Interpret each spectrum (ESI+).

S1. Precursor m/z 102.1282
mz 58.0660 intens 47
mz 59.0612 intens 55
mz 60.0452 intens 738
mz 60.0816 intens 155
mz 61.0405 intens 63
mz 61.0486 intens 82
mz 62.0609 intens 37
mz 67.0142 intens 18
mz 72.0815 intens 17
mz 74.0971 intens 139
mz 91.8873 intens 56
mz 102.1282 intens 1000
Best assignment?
Composition C6H16N+; not identified further. It comes off at 6.5 min.

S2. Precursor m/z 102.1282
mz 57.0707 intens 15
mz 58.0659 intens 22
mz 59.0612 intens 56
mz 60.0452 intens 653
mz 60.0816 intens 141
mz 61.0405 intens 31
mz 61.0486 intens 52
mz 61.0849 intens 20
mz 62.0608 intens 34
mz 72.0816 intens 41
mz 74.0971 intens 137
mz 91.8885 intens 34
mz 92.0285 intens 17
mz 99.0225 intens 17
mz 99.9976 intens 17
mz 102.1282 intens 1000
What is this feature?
Composition C6H16N+; not identified further. It comes off at 6.6 min.

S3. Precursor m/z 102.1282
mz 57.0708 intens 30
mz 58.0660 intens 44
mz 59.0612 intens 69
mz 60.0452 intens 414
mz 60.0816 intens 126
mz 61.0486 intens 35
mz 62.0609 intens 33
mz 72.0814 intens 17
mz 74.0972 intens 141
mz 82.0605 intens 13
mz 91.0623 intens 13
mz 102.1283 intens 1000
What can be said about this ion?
Ion C6H16N+, likely [M+H]+ of C6H15N; structure open. It comes off at 7.0 min.

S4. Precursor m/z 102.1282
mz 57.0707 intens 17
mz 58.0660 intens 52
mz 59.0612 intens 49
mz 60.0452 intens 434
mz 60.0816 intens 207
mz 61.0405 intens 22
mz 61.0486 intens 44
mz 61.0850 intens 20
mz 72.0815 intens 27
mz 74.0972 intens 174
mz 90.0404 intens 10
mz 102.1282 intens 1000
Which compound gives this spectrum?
Ion C6H16N+, likely [M+H]+ of C6H15N; structure open. It comes off at 7.3 min.

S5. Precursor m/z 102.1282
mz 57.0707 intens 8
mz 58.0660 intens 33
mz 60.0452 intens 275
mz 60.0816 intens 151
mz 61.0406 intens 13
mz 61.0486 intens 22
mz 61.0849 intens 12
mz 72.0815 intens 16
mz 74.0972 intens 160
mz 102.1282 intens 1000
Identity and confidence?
Tentative composition C6H16N+. Estimated probability 0.73. It comes off at 7.7 min.
Assigned peaks: 58.0660 = C3H8N+; 60.0816 = C3H10N+; 72.0815 = C4H10N+; 74.0972 = C4H12N+; 102.1282 = precursor

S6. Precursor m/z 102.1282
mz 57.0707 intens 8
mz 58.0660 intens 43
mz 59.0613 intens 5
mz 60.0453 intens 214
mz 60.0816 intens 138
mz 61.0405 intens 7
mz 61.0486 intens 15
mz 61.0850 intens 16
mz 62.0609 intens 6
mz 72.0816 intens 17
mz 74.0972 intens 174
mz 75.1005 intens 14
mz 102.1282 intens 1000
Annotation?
Tentative composition C6H16N+. Class: Organonitrogen compounds. Estimated probability 0.73. It comes off at 8.0 min.
Assigned peaks: 58.0660 = C3H8N+; 60.0816 = C3H10N+; 72.0816 = C4H10N+; 74.0972 = C4H12N+; 102.1282 = precursor

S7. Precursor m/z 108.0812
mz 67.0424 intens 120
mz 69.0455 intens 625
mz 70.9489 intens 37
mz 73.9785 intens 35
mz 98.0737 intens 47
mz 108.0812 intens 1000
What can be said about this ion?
Composition C7H10N+; not identified further. May be an in-source fragment. It comes off at 8.2 min.

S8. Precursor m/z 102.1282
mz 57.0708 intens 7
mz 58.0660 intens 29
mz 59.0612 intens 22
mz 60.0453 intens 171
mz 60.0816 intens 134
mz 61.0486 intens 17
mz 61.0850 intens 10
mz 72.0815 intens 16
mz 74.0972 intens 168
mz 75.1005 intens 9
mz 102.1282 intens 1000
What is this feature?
Tentative composition C6H16N+. Class: Organonitrogen compounds. Estimated probability 0.73. It comes off at 8.2 min.
Assigned peaks: 58.0660 = C3H8N+; 60.0816 = C3H10N+; 72.0815 = C4H10N+; 74.0972 = C4H12N+; 102.1282 = precursor

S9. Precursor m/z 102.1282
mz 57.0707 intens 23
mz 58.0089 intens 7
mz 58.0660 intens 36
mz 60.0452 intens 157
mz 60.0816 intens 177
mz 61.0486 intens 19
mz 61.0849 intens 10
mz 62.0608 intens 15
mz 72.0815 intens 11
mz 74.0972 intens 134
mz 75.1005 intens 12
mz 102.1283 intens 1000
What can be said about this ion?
Tentative composition C6H16N+. Class: Organonitrogen compounds. Estimated probability 0.73. It comes off at 8.5 min.
Assigned peaks: 57.0707 = C4H9+; 58.0660 = C3H8N+; 60.0816 = C3H10N+; 72.0815 = C4H10N+; 74.0972 = C4H12N+; 102.1283 = precursor

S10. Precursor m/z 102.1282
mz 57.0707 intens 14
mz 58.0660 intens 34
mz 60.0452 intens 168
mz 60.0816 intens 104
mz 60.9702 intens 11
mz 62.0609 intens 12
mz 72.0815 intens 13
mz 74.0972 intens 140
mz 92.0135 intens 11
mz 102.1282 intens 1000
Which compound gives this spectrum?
Tentative composition C6H16N+. Class: Organonitrogen compounds. Estimated probability 0.73. It comes off at 8.7 min.
Assigned peaks: 57.0707 = C4H9+; 58.0660 = C3H8N+; 60.0816 = C3H10N+; 72.0815 = C4H10N+; 74.0972 = C4H12N+; 102.1282 = precursor

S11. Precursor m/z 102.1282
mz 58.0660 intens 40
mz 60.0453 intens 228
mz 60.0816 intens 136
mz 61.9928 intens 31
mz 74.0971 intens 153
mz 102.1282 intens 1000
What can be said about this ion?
Tentative composition C6H16N+. Class: Organonitrogen compounds. Estimated probability 0.73. It comes off at 8.8 min.
Assigned peaks: 58.0660 = C3H8N+; 60.0816 = C3H10N+; 74.0971 = C4H12N+; 102.1282 = precursor

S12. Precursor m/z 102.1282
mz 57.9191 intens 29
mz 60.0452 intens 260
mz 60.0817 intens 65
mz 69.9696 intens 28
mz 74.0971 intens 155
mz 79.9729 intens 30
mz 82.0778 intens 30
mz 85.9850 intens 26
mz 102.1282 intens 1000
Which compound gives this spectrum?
Tentative composition C6H16N+. It comes off at 9.2 min.

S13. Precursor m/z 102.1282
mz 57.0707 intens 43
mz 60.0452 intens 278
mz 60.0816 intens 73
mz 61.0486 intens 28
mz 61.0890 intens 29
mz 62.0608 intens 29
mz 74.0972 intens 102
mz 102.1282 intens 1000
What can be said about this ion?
Ion C6H16N+, likely [M+H]+ of C6H15N; structure open. It comes off at 9.4 min.

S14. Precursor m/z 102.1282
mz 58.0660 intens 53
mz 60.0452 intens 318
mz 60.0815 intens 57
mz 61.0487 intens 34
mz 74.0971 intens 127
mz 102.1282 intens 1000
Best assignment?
Ion C6H16N+, likely [M+H]+ of C6H15N; structure open. It comes off at 9.5 min.

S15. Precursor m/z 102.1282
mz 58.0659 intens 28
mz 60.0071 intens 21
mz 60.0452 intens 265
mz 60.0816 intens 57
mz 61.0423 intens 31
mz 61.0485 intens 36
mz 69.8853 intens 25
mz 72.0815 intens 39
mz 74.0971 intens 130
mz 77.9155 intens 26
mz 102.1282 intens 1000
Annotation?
Composition C6H16N+; not identified further. It comes off at 9.9 min.

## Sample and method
Species: Homo sapiens
Acquired on: Q Exactive
Study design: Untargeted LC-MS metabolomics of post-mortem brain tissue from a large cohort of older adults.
Sample metadata: material: brain tissue
Data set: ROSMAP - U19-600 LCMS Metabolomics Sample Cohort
Keywords: brain
